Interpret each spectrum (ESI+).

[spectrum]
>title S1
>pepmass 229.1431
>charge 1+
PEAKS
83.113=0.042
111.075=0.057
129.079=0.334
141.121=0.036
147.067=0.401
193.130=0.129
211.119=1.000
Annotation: The ion is C12H21O4+. This scan alone may not settle the call. Much of the strong signal is not assigned to this ion. Elutes at 437 s.

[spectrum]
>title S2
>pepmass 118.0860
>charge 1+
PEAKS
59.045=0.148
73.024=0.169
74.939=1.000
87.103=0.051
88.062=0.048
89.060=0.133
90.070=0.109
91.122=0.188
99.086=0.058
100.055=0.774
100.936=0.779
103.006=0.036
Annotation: Tentative composition C5H12NO2+. Much of the strong signal is not assigned to this ion. Elutes at 441 s.

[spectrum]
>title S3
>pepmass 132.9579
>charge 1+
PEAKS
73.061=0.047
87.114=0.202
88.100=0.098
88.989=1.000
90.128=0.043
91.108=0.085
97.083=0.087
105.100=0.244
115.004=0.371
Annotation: Reads as inorganic or metal-containing ion. This scan alone may not settle the call. Elutes at 437 s.

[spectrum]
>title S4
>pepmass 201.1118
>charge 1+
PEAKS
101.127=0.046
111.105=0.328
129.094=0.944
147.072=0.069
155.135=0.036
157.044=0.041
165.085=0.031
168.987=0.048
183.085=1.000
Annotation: Tentative composition C10H17O4+. This scan alone may not settle the call. Much of the strong signal is not assigned to this ion. Elutes at 435 s.

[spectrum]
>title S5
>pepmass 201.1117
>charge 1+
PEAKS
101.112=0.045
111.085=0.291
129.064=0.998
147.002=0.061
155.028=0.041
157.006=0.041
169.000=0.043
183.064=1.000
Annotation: Tentative composition C10H17O4+. This scan alone may not settle the call. Much of the strong signal is not assigned to this ion. Elutes at 434 s.

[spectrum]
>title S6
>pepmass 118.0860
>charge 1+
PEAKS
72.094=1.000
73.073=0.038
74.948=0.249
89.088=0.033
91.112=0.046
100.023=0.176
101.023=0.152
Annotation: Tentative composition C5H12NO2+. Elutes at 435 s.

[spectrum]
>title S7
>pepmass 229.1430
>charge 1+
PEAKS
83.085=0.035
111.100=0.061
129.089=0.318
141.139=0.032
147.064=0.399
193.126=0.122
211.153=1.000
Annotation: Tentative composition C12H21O4+. This scan alone may not settle the call. Much of the strong signal is not assigned to this ion. Elutes at 439 s.

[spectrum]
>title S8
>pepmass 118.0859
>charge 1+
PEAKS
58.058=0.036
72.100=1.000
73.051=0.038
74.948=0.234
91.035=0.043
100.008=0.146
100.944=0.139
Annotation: Tentative composition C5H12NO2+. Much of the strong signal is not assigned to this ion. Elutes at 434 s.

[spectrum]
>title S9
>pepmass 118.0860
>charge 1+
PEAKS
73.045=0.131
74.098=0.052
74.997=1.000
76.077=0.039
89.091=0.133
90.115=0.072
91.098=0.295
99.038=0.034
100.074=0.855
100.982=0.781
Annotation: Tentative composition C5H12NO2+. This scan alone may not settle the call. Much of the strong signal is not assigned to this ion. Elutes at 438 s.

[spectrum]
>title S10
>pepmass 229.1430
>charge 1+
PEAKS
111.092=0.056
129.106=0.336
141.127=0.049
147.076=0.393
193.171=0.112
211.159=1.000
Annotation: Tentative composition C12H21O4+. This scan alone may not settle the call. Much of the strong signal is not assigned to this ion. Elutes at 440 s.

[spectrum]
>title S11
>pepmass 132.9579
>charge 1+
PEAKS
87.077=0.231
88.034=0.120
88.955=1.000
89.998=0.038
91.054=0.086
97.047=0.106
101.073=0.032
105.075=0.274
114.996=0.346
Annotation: Reads as inorganic or metal-containing ion. This scan alone may not settle the call. Elutes at 439 s.

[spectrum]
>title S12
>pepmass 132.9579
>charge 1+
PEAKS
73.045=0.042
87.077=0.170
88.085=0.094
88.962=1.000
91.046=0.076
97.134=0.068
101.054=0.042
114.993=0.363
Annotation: Reads as inorganic or metal-containing ion. This scan alone may not settle the call. Elutes at 441 s.

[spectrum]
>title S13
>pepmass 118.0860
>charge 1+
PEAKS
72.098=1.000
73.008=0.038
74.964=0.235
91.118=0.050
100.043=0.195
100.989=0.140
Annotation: The ion is C5H12NO2+. Much of the strong signal is not assigned to this ion. Elutes at 440 s.

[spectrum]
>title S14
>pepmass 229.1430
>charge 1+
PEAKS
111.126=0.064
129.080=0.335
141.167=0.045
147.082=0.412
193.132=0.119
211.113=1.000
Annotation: Tentative composition C12H21O4+. This scan alone may not settle the call. Much of the strong signal is not assigned to this ion. Elutes at 435 s.

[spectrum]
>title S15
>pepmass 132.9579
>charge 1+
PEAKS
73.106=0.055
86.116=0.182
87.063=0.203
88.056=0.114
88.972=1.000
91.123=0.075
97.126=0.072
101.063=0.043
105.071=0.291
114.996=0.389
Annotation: Reads as inorganic or metal-containing ion. This scan alone may not settle the call. Elutes at 438 s.

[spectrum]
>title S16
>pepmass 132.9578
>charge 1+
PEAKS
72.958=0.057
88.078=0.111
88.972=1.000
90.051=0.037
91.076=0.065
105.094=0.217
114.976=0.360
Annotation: Reads as inorganic or metal-containing ion. This scan alone may not settle the call. Elutes at 434 s.

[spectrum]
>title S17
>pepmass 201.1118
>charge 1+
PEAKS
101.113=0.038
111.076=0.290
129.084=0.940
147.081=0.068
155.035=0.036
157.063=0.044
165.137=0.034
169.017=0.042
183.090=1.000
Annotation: Tentative composition C10H17O4+. This scan alone may not settle the call. Much of the strong signal is not assigned to this ion. Elutes at 440 s.

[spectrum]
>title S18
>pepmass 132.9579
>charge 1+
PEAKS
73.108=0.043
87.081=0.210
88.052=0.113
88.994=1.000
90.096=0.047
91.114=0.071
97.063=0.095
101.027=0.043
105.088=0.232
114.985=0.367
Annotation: Reads as inorganic or metal-containing ion. This scan alone may not settle the call. Elutes at 435 s.

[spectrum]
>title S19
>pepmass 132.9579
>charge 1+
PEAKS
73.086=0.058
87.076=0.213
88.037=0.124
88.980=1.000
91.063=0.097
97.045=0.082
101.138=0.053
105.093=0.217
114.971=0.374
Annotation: Reads as inorganic or metal-containing ion. This scan alone may not settle the call. Elutes at 436 s.

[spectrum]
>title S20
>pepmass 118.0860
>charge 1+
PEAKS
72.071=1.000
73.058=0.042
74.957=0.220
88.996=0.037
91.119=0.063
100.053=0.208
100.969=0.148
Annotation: Tentative composition C5H12NO2+. Much of the strong signal is not assigned to this ion. Elutes at 437 s.

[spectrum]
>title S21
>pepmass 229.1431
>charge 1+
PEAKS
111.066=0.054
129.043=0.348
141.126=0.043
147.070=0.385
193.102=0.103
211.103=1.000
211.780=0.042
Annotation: The ion is C12H21O4+. This scan alone may not settle the call. Much of the strong signal is not assigned to this ion. Elutes at 438 s.

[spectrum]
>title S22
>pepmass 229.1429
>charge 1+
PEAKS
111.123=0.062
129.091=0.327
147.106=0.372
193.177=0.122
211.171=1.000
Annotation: Tentative composition C12H21O4+. This scan alone may not settle the call. Much of the strong signal is not assigned to this ion. Elutes at 433 s.

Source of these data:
Species: Homo sapiens
Instrument: LTQ Orbitrap Velos (Thermo Scientific)
Study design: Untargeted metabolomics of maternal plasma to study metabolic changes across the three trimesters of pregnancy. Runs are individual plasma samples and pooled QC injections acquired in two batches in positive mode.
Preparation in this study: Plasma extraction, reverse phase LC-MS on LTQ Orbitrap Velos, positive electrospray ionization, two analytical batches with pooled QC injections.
Material: maternal plasma
Data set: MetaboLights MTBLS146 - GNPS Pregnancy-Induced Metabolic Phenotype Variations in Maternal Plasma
Keywords: Homo sapiens
